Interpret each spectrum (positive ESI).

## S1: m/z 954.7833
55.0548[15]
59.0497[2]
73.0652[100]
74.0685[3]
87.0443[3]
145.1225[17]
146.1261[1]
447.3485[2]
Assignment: Fragments with one fitting formula: 73.0652 C4H9O+, 55.0548 C4H7+. No formula scored well. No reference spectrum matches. Observed at 7.1 min.

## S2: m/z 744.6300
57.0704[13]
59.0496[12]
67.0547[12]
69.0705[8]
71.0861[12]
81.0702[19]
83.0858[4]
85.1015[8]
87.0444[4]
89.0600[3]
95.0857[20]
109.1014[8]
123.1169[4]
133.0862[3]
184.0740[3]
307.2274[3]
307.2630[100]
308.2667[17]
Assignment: Fragments with one fitting formula: 109.1014 C8H13+, 95.0857 C7H11+, 85.1015 C6H13+, 81.0702 C6H9+, 71.0861 C5H11+, 69.0705 C5H9+, 67.0547 C5H7+, 59.0496 C3H7O+, 57.0704 C4H9+. No formula scored well. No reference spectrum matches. Observed at 7.1 min.

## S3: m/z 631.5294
59.0497[11] = C3H7O+
67.0549[1]
69.0704[2] = C5H9+
71.0859[1]
81.0703[2] = C6H9+
87.0442[2] = C4H7O2+
90.9767[2]
95.0858[4] = C7H11+
107.0857[1]
119.0861[2] = C9H11+
121.1014[1]
209.0785[3] = C9H14NaO4+
226.9529[1]
281.2473[3] = C18H33O2+
323.2558[37] = C18H36NaO3+
324.2583[9]
331.2619[5]
631.5286[100] = C38H72NaO5+ precursor
Assignment: Tentative composition C38H72NaO5+. Observed at 7.1 min.

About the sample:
Sample origin: Homo sapiens
Mass spectrometer: Q Exactive
Time: day 7
Extract: ethanol-water (9:1)
Material: feces
Method: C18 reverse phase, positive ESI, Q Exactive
